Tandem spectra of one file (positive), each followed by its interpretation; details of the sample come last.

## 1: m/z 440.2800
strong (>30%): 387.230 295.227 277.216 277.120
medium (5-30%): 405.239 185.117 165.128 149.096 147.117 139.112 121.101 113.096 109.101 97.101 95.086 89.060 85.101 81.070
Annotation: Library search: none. Formula: undetermined. Small ions: 165.128 C11H17O+, 149.096 C10H13O+, 147.117 C11H15+, 139.112 C9H15O+, 121.101 C9H13+, 113.096 C7H13O+, 109.101 C8H13+, 97.101 C7H13+, 95.086 C7H11+, 89.060 C4H9O2+, 85.101 C6H13+, 81.070 C6H9+. It comes off at 564 s.

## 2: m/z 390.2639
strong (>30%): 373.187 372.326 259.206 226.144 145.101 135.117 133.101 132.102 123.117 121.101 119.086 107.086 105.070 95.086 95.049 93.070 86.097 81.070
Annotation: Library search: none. Formula: undetermined. Small ions: 145.101 C11H13+, 135.117 C10H15+, 133.101 C10H13+, 132.102 C6H14NO2+, 123.117 C9H15+, 121.101 C9H13+, 119.086 C9H11+, 107.086 C8H11+, 105.070 C8H9+, 95.086 C7H11+, 95.049 C6H7O+, 93.070 C7H9+, 86.097 C5H12N+, 81.070 C6H9+. It comes off at 576 s.

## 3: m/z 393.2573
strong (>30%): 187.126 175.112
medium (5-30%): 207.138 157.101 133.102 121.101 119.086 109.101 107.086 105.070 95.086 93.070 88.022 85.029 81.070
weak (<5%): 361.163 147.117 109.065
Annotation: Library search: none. Candidate ion formulas, none certain: C22H37N2O2S+ (score 0.60, explains 93%). If right, neutral C22H36N2O2S, [M+H]+. Under C22H37N2O2S+: fragment formulas: 207.138 C13H19O2+, 187.126 C9H19N2S+, 175.112 C12H15O+, 157.101 C12H13+, 147.117 C11H15+, 133.102 C10H13+, 121.101 C9H13+, 119.086 C9H11+, 109.101 C8H13+, 109.065 C7H9O+, 107.086 C8H11+, 105.070 C8H9+, 95.086 C7H11+, 93.070 C7H9+, 88.022 C3H6NS+, 85.029 C4H5O2+, 81.070 C6H9+. It comes off at 558 s.

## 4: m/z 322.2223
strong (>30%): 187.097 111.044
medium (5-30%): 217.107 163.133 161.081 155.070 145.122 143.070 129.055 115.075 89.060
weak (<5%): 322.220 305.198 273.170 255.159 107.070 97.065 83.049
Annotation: Composition C15H32NO6+; not identified further. It comes off at 561 s.
Peaks:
- 322.220: C15H32NO6+ precursor
- 163.133: C8H19O3+
- 161.081: C7H13O4+
- 155.070: C8H11O3+
- 145.122: C8H17O2+
- 143.070: C7H11O3+
- 129.055: C6H9O3+
- 115.075: C6H11O2+
- 111.044: C6H7O2+
- 89.060: C4H9O2+
- 83.049: C5H7O+

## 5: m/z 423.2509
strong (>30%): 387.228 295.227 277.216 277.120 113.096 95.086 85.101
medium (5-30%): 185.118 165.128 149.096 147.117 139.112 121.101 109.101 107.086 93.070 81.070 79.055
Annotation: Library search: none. Candidate ion formulas, none certain: C20H40O7P+ (score 0.63, explains 100%); C25H36NaO4+ (score 0.13, explains 100%). If right, neutral C20H39O7P, [M+H]+. Under C20H40O7P+: fragment formulas: 387.228 C20H36O5P+, 295.227 C18H31O3+, 277.216 C18H29O2+, 277.120 C12H22O5P+, 185.118 C10H17O3+, 165.128 C11H17O+, 149.096 C10H13O+, 147.117 C11H15+, 139.112 C9H15O+, 121.101 C9H13+, 113.096 C7H13O+, 109.101 C8H13+, 107.086 C8H11+, 95.086 C7H11+, 93.070 C7H9+, 85.101 C6H13+, 81.070 C6H9+, 79.055 C6H7+. It comes off at 564 s.

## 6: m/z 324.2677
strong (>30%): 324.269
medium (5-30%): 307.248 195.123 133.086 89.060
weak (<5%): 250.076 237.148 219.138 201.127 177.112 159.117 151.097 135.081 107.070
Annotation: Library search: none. Formula: undetermined. Small ions: 107.070 C4H11O3+, 89.060 C4H9O2+. It comes off at 571 s.

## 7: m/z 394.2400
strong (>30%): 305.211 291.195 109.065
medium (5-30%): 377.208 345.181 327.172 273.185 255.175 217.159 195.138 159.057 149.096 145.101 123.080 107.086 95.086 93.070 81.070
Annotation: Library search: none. Candidate ion formulas, none certain: C22H36NO3S+ (score 0.33, explains 83%). Small ions: 149.096 C10H13O+, 145.101 C11H13+, 123.080 C8H11O+, 109.065 C7H9O+, 107.086 C8H11+, 95.086 C7H11+, 93.070 C7H9+, 81.070 C6H9+. It comes off at 581 s.

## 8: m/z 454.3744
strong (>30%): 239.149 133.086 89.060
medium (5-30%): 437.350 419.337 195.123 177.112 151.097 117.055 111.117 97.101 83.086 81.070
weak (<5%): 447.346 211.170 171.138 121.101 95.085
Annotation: Tentatively CCCCCCCCCCCOCCOCCOCCOCCOCCOCCO or a related isomer (C23H48O7, [M+NH4]+). It comes off at 573 s.
Peaks:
- 419.337: C23H47O6+ (loss of H2O + NH3)
- 239.149: C10H23O6+
- 211.170: C13H23O2+
- 195.123: C8H19O5+
- 177.112: C8H17O4+
- 171.138: C10H19O2+
- 151.097: C6H15O4+
- 133.086: C6H13O3+
- 121.101: C9H13+
- 117.055: C5H9O3+
- 111.117: C8H15+
- 97.101: C7H13+
- 95.085: C7H11+
- 89.060: C4H9O2+
- 83.086: C6H11+
- 81.070: C6H9+

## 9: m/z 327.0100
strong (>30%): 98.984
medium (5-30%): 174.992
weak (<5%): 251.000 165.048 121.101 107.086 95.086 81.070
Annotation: Best ion formula, uncertain: C9H19Cl3O4P+. It comes off at 561 s.
Chance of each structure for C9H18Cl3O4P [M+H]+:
- 0.37 Tris(2-chloropropyl) phosphate, CC(Cl)COP(=O)(OCC(C)Cl)OCC(C)Cl
- 0.17 Tris(1-chloro-2-propyl)phosphate, CC(CCl)OP(=O)(OC(C)CCl)OC(C)CCl
- 0.06 bis(1-chloropropan-2-yl) 2-chloropropyl phosphate, CC(Cl)COP(=O)(OC(C)CCl)OC(C)CCl
- 0.04 1-chloropropan-2-yl bis(2-chloropropyl) phosphate, CC(Cl)COP(=O)(OCC(C)Cl)OC(C)CCl
- 0.04 Tris(3-chloropropyl) phosphate, O=P(OCCCCl)(OCCCCl)OCCCCl
- 0.32 not listed

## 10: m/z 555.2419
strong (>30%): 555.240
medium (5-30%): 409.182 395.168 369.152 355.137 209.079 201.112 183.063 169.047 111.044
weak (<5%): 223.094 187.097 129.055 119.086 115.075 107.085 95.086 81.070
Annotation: Best ion formula, uncertain: C25H40NaO12+. It comes off at 564 s.
Peaks:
- 555.240: C25H40NaO12+ precursor
- 409.182: C19H30NaO8+
- 395.168: C18H28NaO8+
- 369.152: C16H26NaO8+
- 355.137: C15H24NaO8+
- 223.094: C10H16NaO4+
- 209.079: C9H14NaO4+
- 201.112: C10H17O4+
- 187.097: C9H15O4+
- 183.063: C7H12NaO4+
- 169.047: C6H10NaO4+
- 129.055: C6H9O3+
- 119.086: C9H11+
- 115.075: C6H11O2+
- 111.044: C6H7O2+
- 107.085: C8H11+
- 95.086: C7H11+
- 81.070: C6H9+

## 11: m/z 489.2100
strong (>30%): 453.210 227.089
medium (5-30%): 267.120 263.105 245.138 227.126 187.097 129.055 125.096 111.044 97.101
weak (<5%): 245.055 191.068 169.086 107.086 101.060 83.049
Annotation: Best ion formula, uncertain: C24H34NaO9+. Another ion of the same compound would help confirm this. It comes off at 571 s.

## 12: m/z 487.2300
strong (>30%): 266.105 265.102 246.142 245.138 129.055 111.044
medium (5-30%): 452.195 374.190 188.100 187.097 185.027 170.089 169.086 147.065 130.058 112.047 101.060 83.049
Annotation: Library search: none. Formula: undetermined. Small ions: 169.086 C9H13O3+, 147.065 C6H11O4+, 129.055 C6H9O3+, 111.044 C6H7O2+, 101.060 C5H9O2+, 83.049 C5H7O+. It comes off at 570 s.

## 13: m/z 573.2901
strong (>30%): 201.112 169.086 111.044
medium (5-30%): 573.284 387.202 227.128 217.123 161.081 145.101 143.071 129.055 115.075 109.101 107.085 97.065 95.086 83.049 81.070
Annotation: Best ion formula, uncertain: C28H45O12+. Another ion of the same compound would help confirm this. It comes off at 579 s.
Peaks:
- 387.202: C19H31O8+
- 227.128: C12H19O4+
- 217.123: C14H17O2+
- 201.112: C10H17O4+
- 169.086: C9H13O3+
- 161.081: C7H13O4+
- 145.101: C11H13+
- 143.071: C7H11O3+
- 129.055: C6H9O3+
- 115.075: C6H11O2+
- 111.044: C6H7O2+
- 109.101: C8H13+
- 107.085: C8H11+
- 97.065: C6H9O+
- 95.086: C7H11+
- 83.049: C5H7O+
- 81.070: C6H9+

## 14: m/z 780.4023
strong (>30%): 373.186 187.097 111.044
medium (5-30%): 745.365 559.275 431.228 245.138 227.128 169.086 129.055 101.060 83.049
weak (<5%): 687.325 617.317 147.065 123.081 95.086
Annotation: Ion C36H62NO17+, likely [M+NH4]+ of C36H58O17; structure open. It comes off at 578 s.
Peaks:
- 745.365: C36H57O16+ (loss of H2O + NH3)
- 559.275: C27H43O12+
- 431.228: C21H35O9+
- 373.186: C18H29O8+
- 245.138: C12H21O5+
- 227.128: C12H19O4+
- 187.097: C9H15O4+
- 169.086: C9H13O3+
- 147.065: C6H11O4+
- 129.055: C6H9O3+
- 111.044: C6H7O2+
- 101.060: C5H9O2+
- 83.049: C5H7O+

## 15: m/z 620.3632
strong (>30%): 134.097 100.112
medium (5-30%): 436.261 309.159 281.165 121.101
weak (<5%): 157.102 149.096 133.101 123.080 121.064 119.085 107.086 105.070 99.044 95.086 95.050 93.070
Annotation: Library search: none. Formula: undetermined. Small ions: 134.097 C9H12N+, 121.101 C9H13+, 100.112 C6H14N+. It comes off at 553 s.

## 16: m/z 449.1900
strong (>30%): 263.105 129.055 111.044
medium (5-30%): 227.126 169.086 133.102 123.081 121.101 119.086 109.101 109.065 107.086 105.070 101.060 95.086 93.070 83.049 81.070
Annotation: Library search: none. Formula: undetermined. Small ions: 169.086 C9H13O3+, 133.102 C10H13+, 129.055 C6H9O3+, 123.081 C8H11O+, 121.101 C9H13+, 119.086 C9H11+, 111.044 C6H7O2+, 109.101 C8H13+, 109.065 C7H9O+, 107.086 C8H11+, 105.070 C8H9+, 101.060 C5H9O2+, 95.086 C7H11+, 93.070 C7H9+, 83.049 C5H7O+, 81.070 C6H9+. It comes off at 574 s.

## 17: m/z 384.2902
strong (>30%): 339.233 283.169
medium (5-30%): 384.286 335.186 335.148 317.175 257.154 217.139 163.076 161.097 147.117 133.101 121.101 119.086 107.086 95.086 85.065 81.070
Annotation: Best ion formula, uncertain: C25H38NO2+. It comes off at 566 s.
Chance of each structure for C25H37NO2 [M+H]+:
- 0.06 C=C1C(N(C)C)CCC23CC24CCC2(O)C=C(CC)C(=O)CC2(C)C4CCC13
- 0.06 CCCCCC=CCC=CCC=CCC=CCCCC(=O)NCc1ccoc1
- 0.88 not listed
Peaks:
- 384.286: C25H38NO2+ precursor
- 339.233: C23H31O2+ (loss of C2H7N)
- 283.169: C19H23O2+
- 257.154: C17H21O2+
- 163.076: C10H11O2+
- 161.097: C11H13O+
- 147.117: C11H15+
- 133.101: C10H13+
- 121.101: C9H13+
- 119.086: C9H11+
- 107.086: C8H11+
- 95.086: C7H11+
- 85.065: C5H9O+
- 81.070: C6H9+

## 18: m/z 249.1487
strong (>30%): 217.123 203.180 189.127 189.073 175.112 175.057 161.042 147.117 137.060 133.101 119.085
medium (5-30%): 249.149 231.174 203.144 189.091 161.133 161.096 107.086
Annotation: Composition C15H21O3+; not identified further. It comes off at 555 s.
Peaks:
- 249.149: C15H21O3+ precursor
- 217.123: C14H17O2+ (loss of CH4O)
- 203.144: C14H19O+ (loss of CH2O2)
- 189.127: C13H17O+ (loss of C2H4O2)
- 189.091: C12H13O2+ (loss of C3H8O)
- 175.112: C12H15O+ (loss of C3H6O2)
- 161.133: C12H17+ (loss of C3H4O3)
- 161.096: C11H13O+ (loss of C4H8O2)
- 147.117: C11H15+
- 137.060: C8H9O2+
- 133.101: C10H13+
- 119.085: C9H11+
- 107.086: C8H11+

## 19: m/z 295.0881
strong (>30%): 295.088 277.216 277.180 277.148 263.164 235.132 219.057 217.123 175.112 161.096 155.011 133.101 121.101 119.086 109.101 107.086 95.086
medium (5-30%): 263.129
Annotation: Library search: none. Formula: undetermined. Small ions: 95.086 C7H11+. It comes off at 568 s.

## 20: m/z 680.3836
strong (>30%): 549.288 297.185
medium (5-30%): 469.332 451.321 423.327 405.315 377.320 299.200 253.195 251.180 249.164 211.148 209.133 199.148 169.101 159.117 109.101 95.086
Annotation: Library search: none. Formula: undetermined. Small ions: 169.101 C13H13+, 159.117 C12H15+, 109.101 C8H13+, 95.086 C7H11+. It comes off at 565 s.

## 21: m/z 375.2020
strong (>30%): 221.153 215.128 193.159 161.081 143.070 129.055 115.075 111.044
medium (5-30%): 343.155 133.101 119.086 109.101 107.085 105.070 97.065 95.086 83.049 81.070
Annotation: Ion C18H31O8+, likely [M+H]+ of C18H30O8; structure open. This scan alone may not settle the call. It comes off at 570 s.
Chance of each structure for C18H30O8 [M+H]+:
- 0.13 COC(=O)CCCCC(=O)OCCCCOC(=O)CCCCC(=O)OC
- 0.87 not listed
Peaks:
- 221.153: C14H21O2+
- 215.128: C11H19O4+
- 193.159: C13H21O+
- 161.081: C7H13O4+
- 143.070: C7H11O3+
- 133.101: C10H13+
- 129.055: C6H9O3+
- 119.086: C9H11+
- 115.075: C6H11O2+
- 111.044: C6H7O2+
- 109.101: C8H13+
- 107.085: C8H11+
- 105.070: C8H9+
- 97.065: C6H9O+
- 95.086: C7H11+
- 83.049: C5H7O+
- 81.070: C6H9+

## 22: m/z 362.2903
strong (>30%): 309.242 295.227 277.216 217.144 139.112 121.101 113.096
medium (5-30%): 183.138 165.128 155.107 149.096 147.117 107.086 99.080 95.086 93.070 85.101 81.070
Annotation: A weak lead: FA 18:1;O3 methyl ester, C19H36O5, [M+NH4]+. It comes off at 575 s.
Peaks:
- 309.242: C19H33O3+ (loss of 2 H2O + NH3)
- 295.227: C18H31O3+ (loss of CH9NO2)
- 277.216: C18H29O2+ (loss of CH11NO3)
- 217.144: C11H21O4+
- 183.138: C11H19O2+
- 165.128: C11H17O+
- 155.107: C9H15O2+
- 149.096: C10H13O+
- 147.117: C11H15+
- 139.112: C9H15O+
- 121.101: C9H13+
- 113.096: C7H13O+
- 107.086: C8H11+
- 99.080: C6H11O+
- 95.086: C7H11+
- 93.070: C7H9+
- 85.101: C6H13+
- 81.070: C6H9+

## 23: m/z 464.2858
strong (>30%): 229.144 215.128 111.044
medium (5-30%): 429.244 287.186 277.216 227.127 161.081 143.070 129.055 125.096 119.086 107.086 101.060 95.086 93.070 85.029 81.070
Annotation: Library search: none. Candidate ion formulas, none certain: C22H42NO9+ (score 0.65, explains 87%). Under C22H42NO9+: peaks explained: 287.186 C15H27O5+, 229.144 C12H21O4+, 215.128 C11H19O4+, 161.081 C7H13O4+, 143.070 C7H11O3+, 129.055 C6H9O3+, 125.096 C8H13O+, 119.086 C9H11+, 111.044 C6H7O2+, 107.086 C8H11+, 101.060 C5H9O2+, 95.086 C7H11+, 93.070 C7H9+, 85.029 C4H5O2+, 81.070 C6H9+. It comes off at 561 s.

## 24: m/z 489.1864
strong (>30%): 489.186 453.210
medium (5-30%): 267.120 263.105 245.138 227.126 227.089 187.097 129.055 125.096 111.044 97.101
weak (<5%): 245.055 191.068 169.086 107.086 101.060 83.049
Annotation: Ion C21H35ClNaO9+, likely [M+Na]+ of C21H35ClO9; structure open. It comes off at 571 s.
Peaks:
- 489.186: C21H35ClNaO9+ precursor
- 453.210: C21H34NaO9+ (loss of HCl)
- 267.120: C12H20NaO5+
- 245.138: C12H21O5+
- 227.126: C10H20NaO4+
- 227.089: C9H16NaO5+
- 187.097: C9H15O4+
- 169.086: C9H13O3+
- 129.055: C6H9O3+
- 125.096: C8H13O+
- 111.044: C6H7O2+
- 101.060: C5H9O2+
- 97.101: C7H13+

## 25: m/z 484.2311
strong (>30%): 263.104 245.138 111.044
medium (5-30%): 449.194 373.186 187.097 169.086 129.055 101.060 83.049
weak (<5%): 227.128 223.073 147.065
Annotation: Best ion formula, uncertain: C22H39KNO8+. Another ion of the same compound would help confirm this. It comes off at 571 s.
Peaks:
- 449.194: C22H34KO7+ (loss of H2O + NH3)
- 373.186: C18H29O8+
- 263.104: C13H20KO3+
- 245.138: C12H21O5+
- 187.097: C9H15O4+
- 169.086: C9H13O3+
- 147.065: C6H11O4+
- 129.055: C6H9O3+
- 111.044: C6H7O2+
- 101.060: C5H9O2+
- 83.049: C5H7O+

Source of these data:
Source given for the study: environmental samples
MS platform: Q Exactive
Study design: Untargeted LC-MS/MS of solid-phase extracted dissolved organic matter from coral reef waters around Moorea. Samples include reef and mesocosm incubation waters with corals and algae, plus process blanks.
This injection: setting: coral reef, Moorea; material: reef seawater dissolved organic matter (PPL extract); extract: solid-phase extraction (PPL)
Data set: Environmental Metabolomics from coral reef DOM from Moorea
